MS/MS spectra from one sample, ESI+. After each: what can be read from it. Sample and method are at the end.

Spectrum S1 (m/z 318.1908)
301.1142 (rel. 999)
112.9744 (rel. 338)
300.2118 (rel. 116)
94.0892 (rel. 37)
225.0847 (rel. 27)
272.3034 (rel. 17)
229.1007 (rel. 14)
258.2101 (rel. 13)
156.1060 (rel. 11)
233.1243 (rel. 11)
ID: Ion formula probably C15H28NO6+. This scan alone may not settle the call. Some main peaks are unassigned, so the spectrum may be mixed. RT 223 s.

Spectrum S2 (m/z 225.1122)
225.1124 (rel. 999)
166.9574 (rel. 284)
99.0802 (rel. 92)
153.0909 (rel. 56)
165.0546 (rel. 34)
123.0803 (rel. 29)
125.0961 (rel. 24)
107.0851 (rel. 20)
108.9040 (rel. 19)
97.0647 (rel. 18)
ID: Ion formula C12H17O4+; adduct and structure open. This scan alone may not settle the call. RT 224 s.

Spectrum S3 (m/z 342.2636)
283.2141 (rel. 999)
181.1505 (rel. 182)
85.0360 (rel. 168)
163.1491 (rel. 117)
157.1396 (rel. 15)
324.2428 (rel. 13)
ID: Ion formula probably C19H36NO4+. This scan alone may not settle the call. RT 226 s.

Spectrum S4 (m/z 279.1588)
149.0233 (rel. 999) C8H5O3+
95.0853 (rel. 86) C7H11+
220.9705 (rel. 76)
109.1010 (rel. 60) C8H13+
261.2209 (rel. 56)
123.1173 (rel. 56) C9H15+
97.0422 (rel. 31)
163.1138 (rel. 27)
125.0609 (rel. 27)
145.9053 (rel. 24)
ID: [M+H]+ of C16H22O4; a weak lead is Dibutyl phthalate, CCCCOC(=O)c1ccccc1C(=O)OCCCC or something close to it. Likely class: Benzene and substituted derivatives. RT 228 s.
Chance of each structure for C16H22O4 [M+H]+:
- Dibutyl phthalate, CCCCOC(=O)c1ccccc1C(=O)OCCCC (51%)
- Diisobutyl phthalate, CC(C)COC(=O)c1ccccc1C(=O)OCC(C)C (7%)
- MEHP, CCCCC(CC)COC(=O)c1ccccc1C(=O)O (5%)
- not listed (37%)

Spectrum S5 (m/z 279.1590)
149.0233 (rel. 999) C8H5O3+
95.0853 (rel. 95) C7H11+
261.2211 (rel. 84)
109.1010 (rel. 74) C8H13+
123.1165 (rel. 68) C9H15+
135.1168 (rel. 50) C10H15+
121.1011 (rel. 46) C9H13+
137.1326 (rel. 45) C10H17+
163.1130 (rel. 44)
220.9697 (rel. 42)
ID: Likely formula C16H22O4 ([M+H]+, ion C16H23O4+). Likely class: Benzene and substituted derivatives. RT 240 s.
Chance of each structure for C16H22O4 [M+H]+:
- Dibutyl phthalate, CCCCOC(=O)c1ccccc1C(=O)OCCCC (30%)
- Diisobutyl phthalate, CC(C)COC(=O)c1ccccc1C(=O)OCC(C)C (7%)
- MEHP, CCCCC(CC)COC(=O)c1ccccc1C(=O)O (5%)
- not listed (58%)

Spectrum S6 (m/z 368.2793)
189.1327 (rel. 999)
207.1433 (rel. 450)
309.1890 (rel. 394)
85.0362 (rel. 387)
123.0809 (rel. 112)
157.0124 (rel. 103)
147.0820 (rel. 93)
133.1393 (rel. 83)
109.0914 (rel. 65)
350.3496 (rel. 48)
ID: Ion formula probably C21H38NO4+. This scan alone may not settle the call. Some main peaks are unassigned, so the spectrum may be mixed. RT 241 s.

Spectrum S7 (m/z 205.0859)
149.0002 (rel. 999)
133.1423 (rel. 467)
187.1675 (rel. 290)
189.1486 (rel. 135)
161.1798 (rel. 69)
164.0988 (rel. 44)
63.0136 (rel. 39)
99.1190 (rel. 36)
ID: Ion formula probably C12H13O3+. This scan alone may not settle the call. Some main peaks are unassigned, so the spectrum may be mixed. RT 242 s.

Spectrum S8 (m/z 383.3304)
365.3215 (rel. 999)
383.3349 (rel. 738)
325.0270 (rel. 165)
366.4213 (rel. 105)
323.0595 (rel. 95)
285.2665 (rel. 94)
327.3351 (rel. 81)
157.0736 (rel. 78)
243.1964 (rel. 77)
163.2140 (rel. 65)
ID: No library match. Ranked ion formulas (unconfirmed): C27H43O+ 0.64. Precursor loses H2O to 365.3215. RT 249 s.

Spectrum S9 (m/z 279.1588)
149.0233 (rel. 999) C8H5O3+
220.9716 (rel. 84)
95.0854 (rel. 54) C7H11+
123.1174 (rel. 49) C9H15+
109.1007 (rel. 44) C8H13+
262.1801 (rel. 42)
261.2225 (rel. 36)
133.0643 (rel. 35)
243.2114 (rel. 31)
261.9171 (rel. 27)
ID: Likely formula C16H22O4 ([M+H]+, ion C16H23O4+). Likely class: Benzene and substituted derivatives. RT 250 s.
Chance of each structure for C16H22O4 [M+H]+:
- Dibutyl phthalate, CCCCOC(=O)c1ccccc1C(=O)OCCCC (30%)
- Diisobutyl phthalate, CC(C)COC(=O)c1ccccc1C(=O)OCC(C)C (11%)
- MEHP, CCCCC(CC)COC(=O)c1ccccc1C(=O)O (8%)
- Octyl hydrogen phthalate, CCCCCCCCOC(=O)c1ccccc1C(=O)O (5%)
- not listed (46%)

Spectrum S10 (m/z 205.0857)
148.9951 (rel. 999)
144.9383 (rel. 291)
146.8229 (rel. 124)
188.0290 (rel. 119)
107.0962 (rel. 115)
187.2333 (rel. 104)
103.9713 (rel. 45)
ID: Ion formula probably C12H13O3+. This scan alone may not settle the call. Some main peaks are unassigned, so the spectrum may be mixed. RT 254 s.

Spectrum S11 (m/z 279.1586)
149.0233 (rel. 999) C8H5O3+
220.9712 (rel. 88)
95.0852 (rel. 72) C7H11+
121.1015 (rel. 63) C9H13+
261.2216 (rel. 48)
123.1163 (rel. 40)
109.1007 (rel. 34)
149.1336 (rel. 34)
262.1782 (rel. 29)
137.1317 (rel. 27)
ID: Likely formula C16H22O4 ([M+H]+, ion C16H23O4+). RT 262 s.
Chance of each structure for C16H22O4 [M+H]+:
- Dibutyl phthalate, CCCCOC(=O)c1ccccc1C(=O)OCCCC (30%)
- Diisobutyl phthalate, CC(C)COC(=O)c1ccccc1C(=O)OCC(C)C (11%)
- MEHP, CCCCC(CC)COC(=O)c1ccccc1C(=O)O (8%)
- Octyl hydrogen phthalate, CCCCCCCCOC(=O)c1ccccc1C(=O)O (5%)
- not listed (46%)

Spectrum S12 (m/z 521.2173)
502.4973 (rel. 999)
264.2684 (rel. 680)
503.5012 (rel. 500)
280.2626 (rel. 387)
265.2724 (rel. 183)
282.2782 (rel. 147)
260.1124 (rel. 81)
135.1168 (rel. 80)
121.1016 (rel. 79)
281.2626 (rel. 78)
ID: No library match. Formula: undetermined. By mass alone: 135.1168 C10H15+, 121.1016 C9H13+. RT 268 s.

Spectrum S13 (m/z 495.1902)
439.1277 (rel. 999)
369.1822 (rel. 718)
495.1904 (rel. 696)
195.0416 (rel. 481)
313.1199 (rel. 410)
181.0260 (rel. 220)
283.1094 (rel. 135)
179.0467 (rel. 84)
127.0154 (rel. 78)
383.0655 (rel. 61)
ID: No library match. Ranked ion formulas (unconfirmed): C21H37O9P2+ 0.80. The first would be C21H36O9P2 as [M+H]+. Assuming C21H37O9P2+: fragment formulas: 439.1277 C17H29O9P2+, 383.0655 C13H21O9P2+, 369.1822 C19H30O5P+, 313.1199 C15H22O5P+, 283.1094 C14H20O4P+, 195.0416 C6H12O5P+, 181.0260 C5H10O5P+, 179.0467 C6H12O4P+, 127.0154 C2H8O4P+. Precursor loses C4H8 to 439.1277. RT 271 s.

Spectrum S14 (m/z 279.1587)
149.0232 (rel. 999) C8H5O3+
220.9704 (rel. 103)
123.1165 (rel. 80) C9H15+
109.1009 (rel. 68) C8H13+
95.0852 (rel. 66) C7H11+
236.2371 (rel. 48)
261.2200 (rel. 41)
121.1017 (rel. 40)
135.1161 (rel. 29)
165.0674 (rel. 23)
ID: [M+H]+ of C16H22O4; a weak lead is Dibutyl phthalate, CCCCOC(=O)c1ccccc1C(=O)OCCCC or something close to it. Likely class: Benzene and substituted derivatives. RT 275 s.
Chance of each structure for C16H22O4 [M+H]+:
- Dibutyl phthalate, CCCCOC(=O)c1ccccc1C(=O)OCCCC (50%)
- Diisobutyl phthalate, CC(C)COC(=O)c1ccccc1C(=O)OCC(C)C (7%)
- MEHP, CCCCC(CC)COC(=O)c1ccccc1C(=O)O (5%)
- not listed (38%)

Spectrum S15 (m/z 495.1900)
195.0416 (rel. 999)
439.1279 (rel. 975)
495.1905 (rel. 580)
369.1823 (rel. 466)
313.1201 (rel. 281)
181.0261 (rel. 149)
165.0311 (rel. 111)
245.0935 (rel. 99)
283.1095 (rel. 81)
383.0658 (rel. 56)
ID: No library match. Ranked ion formulas (unconfirmed): C21H37O9P2+ 0.76. The first would be C21H36O9P2 as [M+H]+. Assuming C21H37O9P2+: peaks explained: 439.1279 C17H29O9P2+, 383.0658 C13H21O9P2+, 369.1823 C19H30O5P+, 313.1201 C15H22O5P+, 283.1095 C14H20O4P+, 245.0935 C11H18O4P+, 195.0416 C6H12O5P+, 181.0261 C5H10O5P+, 165.0311 C5H10O4P+. Precursor loses C4H8 to 439.1279. RT 283 s.

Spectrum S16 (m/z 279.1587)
149.0232 (rel. 999) C8H5O3+
220.9709 (rel. 64)
109.1011 (rel. 56) C8H13+
95.0851 (rel. 45) C7H11+
261.2224 (rel. 40)
137.1321 (rel. 33)
123.1168 (rel. 30)
165.0733 (rel. 26)
92.0914 (rel. 22)
124.9509 (rel. 21)
ID: [M+H]+ of C16H22O4; a weak lead is Dibutyl phthalate, CCCCOC(=O)c1ccccc1C(=O)OCCCC or something close to it. Likely class: Benzene and substituted derivatives. RT 283 s.
Chance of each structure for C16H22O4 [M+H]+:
- Dibutyl phthalate, CCCCOC(=O)c1ccccc1C(=O)OCCCC (51%)
- Diisobutyl phthalate, CC(C)COC(=O)c1ccccc1C(=O)OCC(C)C (7%)
- MEHP, CCCCC(CC)COC(=O)c1ccccc1C(=O)O (5%)
- not listed (37%)

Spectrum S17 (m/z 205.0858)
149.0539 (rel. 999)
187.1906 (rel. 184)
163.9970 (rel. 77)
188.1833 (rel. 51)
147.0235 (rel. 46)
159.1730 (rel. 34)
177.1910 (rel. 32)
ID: Ion formula probably C12H13O3+. This scan alone may not settle the call. Some main peaks are unassigned, so the spectrum may be mixed. RT 286 s.

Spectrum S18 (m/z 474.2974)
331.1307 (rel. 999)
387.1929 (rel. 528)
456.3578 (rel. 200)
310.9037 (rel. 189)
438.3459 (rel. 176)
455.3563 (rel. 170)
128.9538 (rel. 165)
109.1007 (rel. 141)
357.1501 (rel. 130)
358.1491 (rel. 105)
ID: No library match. Ranked ion formulas (unconfirmed): C24H45NO6P+ 0.09. By mass alone: 109.1007 C8H13+. RT 289 s.

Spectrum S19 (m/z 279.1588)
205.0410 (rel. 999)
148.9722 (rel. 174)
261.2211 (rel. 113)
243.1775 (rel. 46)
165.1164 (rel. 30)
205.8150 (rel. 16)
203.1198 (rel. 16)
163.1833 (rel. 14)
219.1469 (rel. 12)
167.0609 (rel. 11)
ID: Ion formula C16H23O4+; adduct and structure open. This scan alone may not settle the call. Some main peaks are unassigned, so the spectrum may be mixed. RT 292 s.

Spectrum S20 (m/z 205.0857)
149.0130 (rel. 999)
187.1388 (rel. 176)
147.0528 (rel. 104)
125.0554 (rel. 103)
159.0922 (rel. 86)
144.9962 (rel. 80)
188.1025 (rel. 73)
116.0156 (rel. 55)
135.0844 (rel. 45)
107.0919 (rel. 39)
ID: Ion formula probably C12H13O3+. This scan alone may not settle the call. Some main peaks are unassigned, so the spectrum may be mixed. RT 299 s.

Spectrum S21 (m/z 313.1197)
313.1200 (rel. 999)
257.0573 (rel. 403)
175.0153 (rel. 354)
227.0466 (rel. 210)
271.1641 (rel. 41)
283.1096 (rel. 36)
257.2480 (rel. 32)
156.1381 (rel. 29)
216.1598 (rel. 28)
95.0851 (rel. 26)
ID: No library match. Ranked ion formulas (unconfirmed): C15H22O5P+ 0.48. Precursor loses C4H8 to 257.0573. By mass alone: 156.1381 C9H18NO+, 95.0851 C7H11+. RT 299 s.

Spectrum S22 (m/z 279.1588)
149.0233 (rel. 999) C8H5O3+
95.0853 (rel. 99) C7H11+
109.1013 (rel. 62) C8H13+
220.9715 (rel. 61)
123.1170 (rel. 56) C9H15+
262.1792 (rel. 45)
160.9967 (rel. 23)
137.1325 (rel. 22)
90.9409 (rel. 22)
153.8550 (rel. 21)
ID: Likely formula C16H22O4 ([M+H]+, ion C16H23O4+). RT 302 s.
Chance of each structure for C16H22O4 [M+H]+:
- Dibutyl phthalate, CCCCOC(=O)c1ccccc1C(=O)OCCCC (30%)
- Diisobutyl phthalate, CC(C)COC(=O)c1ccccc1C(=O)OCC(C)C (11%)
- MEHP, CCCCC(CC)COC(=O)c1ccccc1C(=O)O (8%)
- Octyl hydrogen phthalate, CCCCCCCCOC(=O)c1ccccc1C(=O)O (5%)
- not listed (46%)

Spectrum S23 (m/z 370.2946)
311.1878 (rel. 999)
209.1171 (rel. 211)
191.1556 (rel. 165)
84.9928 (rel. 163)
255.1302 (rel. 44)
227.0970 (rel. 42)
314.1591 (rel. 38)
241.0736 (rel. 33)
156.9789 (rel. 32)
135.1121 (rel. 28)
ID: Ion formula probably C21H40NO4+. This scan alone may not settle the call. Some main peaks are unassigned, so the spectrum may be mixed. RT 305 s.

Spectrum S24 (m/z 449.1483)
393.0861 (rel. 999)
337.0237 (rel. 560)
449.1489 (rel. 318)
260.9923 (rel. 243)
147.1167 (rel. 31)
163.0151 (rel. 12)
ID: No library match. Ranked ion formulas (unconfirmed): C19H31O8P2+ 0.37. Precursor loses C4H8 to 393.0861. RT 312 s.

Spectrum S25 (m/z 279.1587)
149.0233 (rel. 999) C8H5O3+
95.0854 (rel. 98) C7H11+
261.2213 (rel. 74)
220.9715 (rel. 46)
135.1168 (rel. 43) C10H15+
262.1793 (rel. 41)
137.1324 (rel. 36)
109.1007 (rel. 33)
219.2359 (rel. 22)
ID: Likely formula C16H22O4 ([M+H]+, ion C16H23O4+). Likely class: Benzene and substituted derivatives. RT 313 s.
Chance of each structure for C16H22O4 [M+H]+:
- Dibutyl phthalate, CCCCOC(=O)c1ccccc1C(=O)OCCCC (30%)
- Diisobutyl phthalate, CC(C)COC(=O)c1ccccc1C(=O)OCC(C)C (11%)
- MEHP, CCCCC(CC)COC(=O)c1ccccc1C(=O)O (8%)
- Octyl hydrogen phthalate, CCCCCCCCOC(=O)c1ccccc1C(=O)O (5%)
- not listed (46%)

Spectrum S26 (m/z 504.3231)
375.1716 (rel. 999) C21H28O4P+
431.2343 (rel. 624) C25H36O4P+ (loss of C4H11N)
487.2961 (rel. 174) C29H44O4P+ (loss of NH3)
319.1092 (rel. 69) C17H20O4P+
371.1617 (rel. 31)
485.2943 (rel. 23)
265.2716 (rel. 23)
128.9529 (rel. 16)
419.2182 (rel. 14)
275.9171 (rel. 12)
ID: Ion formula probably C29H47NO4P+. RT 319 s.
Chance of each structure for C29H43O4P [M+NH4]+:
- CC(C)(C)c1cc2c(c(C(C)(C)C)c1)OP(=O)(O)Oc1c(cc(C(C)(C)C)cc1C(C)(C)C)C2 (47%)
- not listed (53%)

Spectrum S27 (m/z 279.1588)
149.0234 (rel. 999) C8H5O3+
95.0856 (rel. 87) C7H11+
137.1325 (rel. 71) C10H17+
109.1009 (rel. 61) C8H13+
123.1169 (rel. 48) C9H15+
261.2211 (rel. 46)
220.9715 (rel. 42)
173.0684 (rel. 28)
236.2340 (rel. 27)
222.2163 (rel. 26)
ID: [M+H]+ of C16H22O4; a weak lead is Dibutyl phthalate, CCCCOC(=O)c1ccccc1C(=O)OCCCC or something close to it. Likely class: Benzene and substituted derivatives. RT 320 s.
Chance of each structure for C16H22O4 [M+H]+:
- Dibutyl phthalate, CCCCOC(=O)c1ccccc1C(=O)OCCCC (50%)
- Diisobutyl phthalate, CC(C)COC(=O)c1ccccc1C(=O)OCC(C)C (7%)
- MEHP, CCCCC(CC)COC(=O)c1ccccc1C(=O)O (5%)
- not listed (38%)

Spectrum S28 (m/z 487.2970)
375.1718 (rel. 999) C21H28O4P+
319.1094 (rel. 182) C17H20O4P+
431.2347 (rel. 147) C25H36O4P+ (loss of C4H8)
469.3278 (rel. 34)
371.1609 (rel. 20)
263.0482 (rel. 16)
ID: [M+H]+ of C29H43O4P; best candidate, uncertain: CC(C)(C)c1cc2c(c(C(C)(C)C)c1)OP(=O)(O)Oc1c(cc(C(C)(C)C)cc1C(C)(C)C)C2. Likely class: Organic phosphoric acids and derivatives. RT 322 s.
Chance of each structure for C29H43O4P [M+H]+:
- CC(C)(C)c1cc2c(c(C(C)(C)C)c1)OP(=O)(O)Oc1c(cc(C(C)(C)C)cc1C(C)(C)C)C2 (53%)
- CC(C)(C)c1ccc2c(C(C)(C)C)c1Cc1c(C(C)(C)C)ccc(c1C(C)(C)C)OP(=O)(O)O2 (4%)
- COP1(=O)Oc2c(cc(C(C)(C)C)cc2C(C)(C)C)-c2cc(C(C)(C)C)cc(C(C)(C)C)c2O1 (4%)
- CC(C)(C)c1cc2c(c(C(C)(C)C)c1)Cc1c(cc(C(C)(C)C)cc1C(C)(C)C)OP(=O)(O)O2 (4%)
- not listed (35%)

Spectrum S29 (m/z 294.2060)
221.1174 (rel. 999) C13H17O3+ (loss of C4H11N)
203.1068 (rel. 436)
294.2039 (rel. 195) C17H28NO3+ (precursor)
161.0960 (rel. 174) C11H13O+
128.9530 (rel. 100)
238.1541 (rel. 60)
248.9052 (rel. 58)
90.9706 (rel. 48)
259.9728 (rel. 48)
ID: Likely formula C17H24O3 ([M+NH4]+, ion C17H28NO3+). Likely class: Benzene and substituted derivatives. RT 323 s.

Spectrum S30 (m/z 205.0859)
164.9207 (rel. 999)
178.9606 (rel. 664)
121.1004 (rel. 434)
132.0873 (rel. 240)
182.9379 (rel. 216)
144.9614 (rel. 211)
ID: Ion formula probably C12H13O3+. This scan alone may not settle the call. RT 327 s.

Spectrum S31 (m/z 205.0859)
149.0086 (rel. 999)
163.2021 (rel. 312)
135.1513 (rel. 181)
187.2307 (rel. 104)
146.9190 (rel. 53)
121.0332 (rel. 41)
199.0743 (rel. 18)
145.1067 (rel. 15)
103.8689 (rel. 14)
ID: Ion formula probably C12H13O3+. This scan alone may not settle the call. Some main peaks are unassigned, so the spectrum may be mixed. RT 328 s.

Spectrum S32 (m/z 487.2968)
375.1717 (rel. 999) C21H28O4P+
319.1095 (rel. 190) C17H20O4P+
431.2348 (rel. 152) C25H36O4P+ (loss of C4H8)
371.1615 (rel. 29)
469.3253 (rel. 13)
ID: [M+H]+ of C29H43O4P; best candidate, uncertain: CC(C)(C)c1cc2c(c(C(C)(C)C)c1)OP(=O)(O)Oc1c(cc(C(C)(C)C)cc1C(C)(C)C)C2. Likely class: Organic phosphoric acids and derivatives. RT 330 s.
Chance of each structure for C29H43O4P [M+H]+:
- CC(C)(C)c1cc2c(c(C(C)(C)C)c1)OP(=O)(O)Oc1c(cc(C(C)(C)C)cc1C(C)(C)C)C2 (52%)
- not listed (48%)

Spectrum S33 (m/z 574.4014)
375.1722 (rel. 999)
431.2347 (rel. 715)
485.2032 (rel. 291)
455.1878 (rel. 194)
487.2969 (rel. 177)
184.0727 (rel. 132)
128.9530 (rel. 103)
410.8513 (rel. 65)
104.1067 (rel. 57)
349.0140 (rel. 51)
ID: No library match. Ranked ion formulas (unconfirmed): C34H57NO4P+ 0.14. By mass alone: 104.1067 C5H14NO+. RT 331 s.

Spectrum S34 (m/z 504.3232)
375.1715 (rel. 999) C21H28O4P+
431.2344 (rel. 652) C25H36O4P+ (loss of C4H11N)
487.2970 (rel. 171) C29H44O4P+ (loss of NH3)
319.1096 (rel. 59) C17H20O4P+
371.1633 (rel. 22)
102.0912 (rel. 16)
218.1021 (rel. 13)
448.1748 (rel. 12)
265.2745 (rel. 11)
ID: Ion formula probably C29H47NO4P+. RT 336 s.
Chance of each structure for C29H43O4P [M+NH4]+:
- CC(C)(C)c1cc2c(c(C(C)(C)C)c1)OP(=O)(O)Oc1c(cc(C(C)(C)C)cc1C(C)(C)C)C2 (47%)
- not listed (53%)

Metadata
Organism: Homo sapiens
Instrument: LTQ Velos ETD
Preparation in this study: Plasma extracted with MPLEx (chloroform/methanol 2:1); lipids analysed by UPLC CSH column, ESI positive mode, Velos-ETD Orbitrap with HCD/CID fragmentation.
Material: blood plasma
Clinical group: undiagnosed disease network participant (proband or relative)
Method: LC-MS/MS lipidomics, positive mode
Study: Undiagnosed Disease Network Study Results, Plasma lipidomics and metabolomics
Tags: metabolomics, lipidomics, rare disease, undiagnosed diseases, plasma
